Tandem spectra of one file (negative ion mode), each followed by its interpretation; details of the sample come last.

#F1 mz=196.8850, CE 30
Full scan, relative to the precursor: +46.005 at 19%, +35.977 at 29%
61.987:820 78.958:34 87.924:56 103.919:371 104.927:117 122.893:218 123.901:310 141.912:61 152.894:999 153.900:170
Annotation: Likely inorganic or metal-containing ion. Estimated probability 0.80. RT = 16.6 min

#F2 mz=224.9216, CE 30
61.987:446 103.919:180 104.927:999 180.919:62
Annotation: Likely inorganic or metal-containing ion. Estimated probability 0.80. The spectrum may be mixed. RT = 16.6 min

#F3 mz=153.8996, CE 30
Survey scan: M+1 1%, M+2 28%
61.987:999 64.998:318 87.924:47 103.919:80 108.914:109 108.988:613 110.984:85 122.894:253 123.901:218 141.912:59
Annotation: Likely inorganic or metal-containing ion. Estimated probability 0.80. RT = 16.7 min

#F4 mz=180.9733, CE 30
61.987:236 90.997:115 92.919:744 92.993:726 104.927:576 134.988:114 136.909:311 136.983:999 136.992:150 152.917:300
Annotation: Likely inorganic or metal-containing ion. Estimated probability 0.80. The spectrum may be mixed. RT = 16.6 min

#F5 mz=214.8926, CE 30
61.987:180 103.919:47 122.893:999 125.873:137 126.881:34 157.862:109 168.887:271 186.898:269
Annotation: Likely inorganic or metal-containing ion. Estimated probability 0.80. The spectrum may be mixed. RT = 16.6 min

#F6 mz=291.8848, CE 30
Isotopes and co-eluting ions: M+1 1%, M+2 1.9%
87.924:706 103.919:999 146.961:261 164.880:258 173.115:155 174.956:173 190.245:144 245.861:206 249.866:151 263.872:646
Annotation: Likely inorganic or metal-containing ion. Estimated probability 0.80. RT = 16.6 min

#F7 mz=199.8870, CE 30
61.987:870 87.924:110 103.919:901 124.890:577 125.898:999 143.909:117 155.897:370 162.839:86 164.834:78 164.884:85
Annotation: Likely inorganic or metal-containing ion. Estimated probability 0.80. The spectrum may be mixed. RT = 16.7 min

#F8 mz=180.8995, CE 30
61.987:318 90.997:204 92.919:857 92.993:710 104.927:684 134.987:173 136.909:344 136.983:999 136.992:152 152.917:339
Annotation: Likely inorganic or metal-containing ion. Estimated probability 0.80. The spectrum may be mixed. RT = 16.7 min

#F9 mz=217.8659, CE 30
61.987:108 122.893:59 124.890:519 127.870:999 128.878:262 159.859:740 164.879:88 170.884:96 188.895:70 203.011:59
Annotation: Likely inorganic or metal-containing ion. Estimated probability 0.80. RT = 16.6 min

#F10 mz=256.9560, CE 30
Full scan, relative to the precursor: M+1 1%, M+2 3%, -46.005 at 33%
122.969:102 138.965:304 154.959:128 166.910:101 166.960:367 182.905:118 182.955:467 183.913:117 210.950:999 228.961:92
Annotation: Likely inorganic or metal-containing ion. Estimated probability 0.80. RT = 16.6 min

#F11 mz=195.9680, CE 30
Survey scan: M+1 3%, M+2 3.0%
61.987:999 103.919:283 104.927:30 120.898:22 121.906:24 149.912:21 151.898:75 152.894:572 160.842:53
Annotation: Likely inorganic or metal-containing ion. Estimated probability 0.80. RT = 16.7 min

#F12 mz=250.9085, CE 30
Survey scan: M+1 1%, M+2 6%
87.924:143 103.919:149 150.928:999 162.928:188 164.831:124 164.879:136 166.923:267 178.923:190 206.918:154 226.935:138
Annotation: Likely inorganic or metal-containing ion. Estimated probability 0.80. RT = 16.6 min

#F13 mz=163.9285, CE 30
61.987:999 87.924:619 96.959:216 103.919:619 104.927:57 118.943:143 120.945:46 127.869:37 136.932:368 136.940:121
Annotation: Likely inorganic or metal-containing ion. Estimated probability 0.80. The spectrum may be mixed. RT = 16.7 min

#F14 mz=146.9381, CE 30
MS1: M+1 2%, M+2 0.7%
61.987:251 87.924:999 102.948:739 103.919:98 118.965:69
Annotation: Likely inorganic or metal-containing ion. Estimated probability 0.80. RT = 16.6 min

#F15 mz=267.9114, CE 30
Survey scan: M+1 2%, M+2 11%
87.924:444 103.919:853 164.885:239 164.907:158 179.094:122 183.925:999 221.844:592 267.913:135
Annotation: Likely inorganic or metal-containing ion. Estimated probability 0.80. RT = 16.6 min

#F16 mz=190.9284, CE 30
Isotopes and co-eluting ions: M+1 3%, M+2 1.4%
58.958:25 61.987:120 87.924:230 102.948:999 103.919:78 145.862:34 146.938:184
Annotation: Likely inorganic or metal-containing ion. Estimated probability 0.80. RT = 16.6 min

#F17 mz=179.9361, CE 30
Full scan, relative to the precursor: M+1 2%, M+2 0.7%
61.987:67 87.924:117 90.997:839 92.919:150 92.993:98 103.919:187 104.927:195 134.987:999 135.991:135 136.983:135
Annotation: Likely inorganic or metal-containing ion. Estimated probability 0.80. RT = 16.6 min

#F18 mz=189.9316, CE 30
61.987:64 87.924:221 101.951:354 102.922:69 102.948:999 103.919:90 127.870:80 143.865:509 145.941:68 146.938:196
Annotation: Likely inorganic or metal-containing ion. Estimated probability 0.80. The spectrum may be mixed. RT = 16.6 min

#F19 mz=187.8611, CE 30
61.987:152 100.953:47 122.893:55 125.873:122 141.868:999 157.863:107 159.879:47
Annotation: Likely inorganic or metal-containing ion. Estimated probability 0.80. RT = 16.6 min

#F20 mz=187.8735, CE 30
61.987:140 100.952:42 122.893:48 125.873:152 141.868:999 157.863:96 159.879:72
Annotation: Likely inorganic or metal-containing ion. Estimated probability 0.80. The spectrum may be mixed. RT = 16.6 min

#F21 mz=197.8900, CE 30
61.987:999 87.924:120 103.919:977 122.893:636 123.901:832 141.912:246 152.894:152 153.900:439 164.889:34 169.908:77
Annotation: Likely inorganic or metal-containing ion. Estimated probability 0.80. The spectrum may be mixed. RT = 16.6 min

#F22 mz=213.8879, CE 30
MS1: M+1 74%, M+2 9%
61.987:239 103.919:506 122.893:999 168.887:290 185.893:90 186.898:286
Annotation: Likely inorganic or metal-containing ion. Estimated probability 0.80. RT = 16.6 min

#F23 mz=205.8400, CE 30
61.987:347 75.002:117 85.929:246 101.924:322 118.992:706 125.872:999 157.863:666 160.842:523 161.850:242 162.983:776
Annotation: Likely inorganic or metal-containing ion. Estimated probability 0.80. RT = 16.6 min

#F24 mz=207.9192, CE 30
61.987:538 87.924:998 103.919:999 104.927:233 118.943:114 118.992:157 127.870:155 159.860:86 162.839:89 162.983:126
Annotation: Likely inorganic or metal-containing ion. Estimated probability 0.80. The spectrum may be mixed. RT = 16.6 min

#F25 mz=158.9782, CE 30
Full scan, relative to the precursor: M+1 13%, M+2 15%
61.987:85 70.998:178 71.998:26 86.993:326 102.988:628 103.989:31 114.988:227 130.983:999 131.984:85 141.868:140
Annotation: Precursor loses CO to 130.983, CO2 to 114.988. No confident formula. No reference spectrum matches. RT = 16.7 min

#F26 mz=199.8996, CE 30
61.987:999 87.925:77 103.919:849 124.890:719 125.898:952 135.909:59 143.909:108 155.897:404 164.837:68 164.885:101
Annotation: Likely inorganic or metal-containing ion. Estimated probability 0.80. The spectrum may be mixed. RT = 16.7 min

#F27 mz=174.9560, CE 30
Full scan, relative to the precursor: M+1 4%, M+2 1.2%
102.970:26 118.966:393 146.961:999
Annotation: Likely inorganic or metal-containing ion. Estimated probability 0.80. RT = 16.6 min

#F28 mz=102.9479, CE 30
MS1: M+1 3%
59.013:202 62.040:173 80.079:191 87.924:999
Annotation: Likely inorganic or metal-containing ion. This scan alone may not settle the call. Estimated probability 0.78. RT = 16.7 min

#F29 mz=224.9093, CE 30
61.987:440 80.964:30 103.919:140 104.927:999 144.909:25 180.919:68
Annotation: Likely inorganic or metal-containing ion. Estimated probability 0.80. RT = 16.7 min

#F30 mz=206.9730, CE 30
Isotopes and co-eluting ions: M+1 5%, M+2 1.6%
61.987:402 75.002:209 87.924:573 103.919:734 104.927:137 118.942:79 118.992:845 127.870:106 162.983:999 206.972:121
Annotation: Likely inorganic or metal-containing ion. Estimated probability 0.80. RT = 16.6 min

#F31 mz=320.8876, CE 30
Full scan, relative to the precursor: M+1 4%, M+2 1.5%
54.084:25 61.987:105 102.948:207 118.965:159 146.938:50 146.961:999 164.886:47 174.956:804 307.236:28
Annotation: Likely inorganic or metal-containing ion. Estimated probability 0.80. RT = 16.6 min

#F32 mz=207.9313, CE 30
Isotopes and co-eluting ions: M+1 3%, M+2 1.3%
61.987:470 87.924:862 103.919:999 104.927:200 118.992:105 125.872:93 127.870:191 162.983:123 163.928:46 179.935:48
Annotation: Likely inorganic or metal-containing ion. Estimated probability 0.80. RT = 16.7 min

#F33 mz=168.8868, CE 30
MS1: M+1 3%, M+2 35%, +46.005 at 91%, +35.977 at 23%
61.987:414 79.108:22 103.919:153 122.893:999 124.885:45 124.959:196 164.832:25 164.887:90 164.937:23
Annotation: Likely inorganic or metal-containing ion. Estimated probability 0.80. RT = 16.6 min

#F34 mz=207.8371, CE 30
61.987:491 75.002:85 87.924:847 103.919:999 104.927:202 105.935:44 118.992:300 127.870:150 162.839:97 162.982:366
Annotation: Likely inorganic or metal-containing ion. Estimated probability 0.80. The spectrum may be mixed. RT = 16.6 min

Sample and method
Mass spectrometer: Thermo Q Exactive Orbitrap
Preparation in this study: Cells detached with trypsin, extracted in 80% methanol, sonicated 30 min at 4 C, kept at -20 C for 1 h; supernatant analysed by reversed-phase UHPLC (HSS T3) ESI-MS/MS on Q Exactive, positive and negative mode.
Sample metadata: method: negative mode, reversed phase; run type: pooled QC; chromatography: Reversed phase; Acquity UPLC HSS T3 (150 x 2.1mm,1.8um); material: Cultured cells
Title: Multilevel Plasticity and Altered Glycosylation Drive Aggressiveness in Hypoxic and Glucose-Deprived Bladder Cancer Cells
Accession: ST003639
